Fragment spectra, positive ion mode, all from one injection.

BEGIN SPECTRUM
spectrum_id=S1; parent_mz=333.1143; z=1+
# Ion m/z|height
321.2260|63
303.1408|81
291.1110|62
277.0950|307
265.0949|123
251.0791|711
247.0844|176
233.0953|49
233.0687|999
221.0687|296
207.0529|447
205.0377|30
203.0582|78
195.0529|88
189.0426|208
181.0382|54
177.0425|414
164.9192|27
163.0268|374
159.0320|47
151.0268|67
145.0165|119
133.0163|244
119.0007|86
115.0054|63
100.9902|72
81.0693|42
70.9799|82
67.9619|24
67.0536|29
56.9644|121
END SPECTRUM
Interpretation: Likely calcium adduct ion: CaC12H25N2O4S+. Estimated probability 0.68. Observed at 470 s.

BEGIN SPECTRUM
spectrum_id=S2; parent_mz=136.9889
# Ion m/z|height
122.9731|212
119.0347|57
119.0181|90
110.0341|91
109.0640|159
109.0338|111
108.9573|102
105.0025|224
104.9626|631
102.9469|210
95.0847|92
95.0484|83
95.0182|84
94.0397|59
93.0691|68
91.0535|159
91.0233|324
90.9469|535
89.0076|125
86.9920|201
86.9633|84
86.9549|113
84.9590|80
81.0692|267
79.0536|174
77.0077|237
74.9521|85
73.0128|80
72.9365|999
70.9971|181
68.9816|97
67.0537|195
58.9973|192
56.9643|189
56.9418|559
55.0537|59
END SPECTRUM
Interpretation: Likely iron adduct ion: FeC2H9O3+. Estimated probability 0.97. Observed at 471 s.

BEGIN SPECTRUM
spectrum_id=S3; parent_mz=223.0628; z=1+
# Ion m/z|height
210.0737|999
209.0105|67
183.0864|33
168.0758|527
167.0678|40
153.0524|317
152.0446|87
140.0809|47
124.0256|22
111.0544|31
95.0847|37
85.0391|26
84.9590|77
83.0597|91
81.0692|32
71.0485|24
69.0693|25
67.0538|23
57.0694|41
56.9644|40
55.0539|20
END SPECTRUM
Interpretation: Small ions: 83.0597 C4H7N2+. Observed at 470 s.

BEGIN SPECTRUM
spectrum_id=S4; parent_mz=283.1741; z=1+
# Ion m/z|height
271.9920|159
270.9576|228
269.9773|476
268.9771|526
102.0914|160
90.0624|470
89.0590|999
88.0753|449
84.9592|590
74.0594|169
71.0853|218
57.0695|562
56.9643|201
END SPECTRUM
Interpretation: [M+H]+ of C12H26O7; best candidate, uncertain: Hexaethylene glycol, OCCOCCOCCOCCOCCOCCO. Some main peaks are unassigned, so the spectrum may be mixed. Observed at 471 s.

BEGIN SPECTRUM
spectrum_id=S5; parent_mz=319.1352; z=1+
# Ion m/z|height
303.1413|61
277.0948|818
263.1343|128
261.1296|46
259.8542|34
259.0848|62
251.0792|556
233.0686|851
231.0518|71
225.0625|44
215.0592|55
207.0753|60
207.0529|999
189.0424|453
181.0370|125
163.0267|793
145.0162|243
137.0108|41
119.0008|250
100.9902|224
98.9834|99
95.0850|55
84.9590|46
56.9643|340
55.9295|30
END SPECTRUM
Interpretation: The ion is C12H24NaO8+. This ion alone may not settle the call. Some main peaks are unassigned, so the spectrum may be mixed. Observed at 471 s.

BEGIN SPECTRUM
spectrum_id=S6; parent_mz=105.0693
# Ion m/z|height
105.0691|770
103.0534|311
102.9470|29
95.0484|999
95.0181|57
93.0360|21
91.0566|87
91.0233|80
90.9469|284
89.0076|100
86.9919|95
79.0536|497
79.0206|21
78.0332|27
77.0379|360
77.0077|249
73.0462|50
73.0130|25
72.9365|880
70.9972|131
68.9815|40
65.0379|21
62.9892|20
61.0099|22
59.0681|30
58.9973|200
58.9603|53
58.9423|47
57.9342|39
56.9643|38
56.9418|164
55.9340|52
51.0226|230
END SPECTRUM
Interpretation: Tentative composition C8H9+. Observed at 470 s.

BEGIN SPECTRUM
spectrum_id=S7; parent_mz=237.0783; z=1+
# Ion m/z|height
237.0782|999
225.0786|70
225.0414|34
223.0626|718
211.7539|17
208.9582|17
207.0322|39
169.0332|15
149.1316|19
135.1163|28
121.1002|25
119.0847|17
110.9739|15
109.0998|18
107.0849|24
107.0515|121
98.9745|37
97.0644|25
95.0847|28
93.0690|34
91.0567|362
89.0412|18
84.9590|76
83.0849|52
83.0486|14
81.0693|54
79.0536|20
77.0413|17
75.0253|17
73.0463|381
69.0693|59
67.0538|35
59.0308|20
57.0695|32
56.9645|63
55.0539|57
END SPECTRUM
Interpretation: Likely siloxane background ion. Estimated probability 0.95. Observed at 470 s.

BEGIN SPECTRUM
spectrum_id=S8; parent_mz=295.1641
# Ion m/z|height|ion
267.9271|64|
176.9372|32|
136.0747|999|C8H10NO+
130.9758|24|
121.1008|33|
119.0482|117|C8H7O+
107.0848|27|
102.9690|33|
95.0849|47|C7H11+
93.0691|36|
92.9855|33|
91.9458|25|
91.0535|118|C7H7+
84.9590|235|
83.0847|34|
81.0694|53|C6H9+
71.0851|37|
67.0539|42|C5H7+
57.0694|43|C4H9+
56.9643|304|
55.0541|28|
END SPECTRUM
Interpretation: Likely H-Tyr-Leu-OH, CC(C)CC(NC(=O)C(N)Cc1ccc(O)cc1)C(=O)O or a close isomer (C15H22N2O4, [M+H]+). Likely class: Carboxylic acids and derivatives. Estimated probability 0.80. Observed at 472 s.

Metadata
Sample origin: Homo sapiens
Instrument: Orbitrap Fusion Lumos
Study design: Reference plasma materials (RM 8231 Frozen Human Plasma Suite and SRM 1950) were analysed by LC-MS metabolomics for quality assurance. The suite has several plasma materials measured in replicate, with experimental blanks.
Run details: material: plasma (NIST RM 8231 suite); group: suite 1 material B; method: C18 HSS T3, positive mode; extract: cold ethanol protein precipitation
Study: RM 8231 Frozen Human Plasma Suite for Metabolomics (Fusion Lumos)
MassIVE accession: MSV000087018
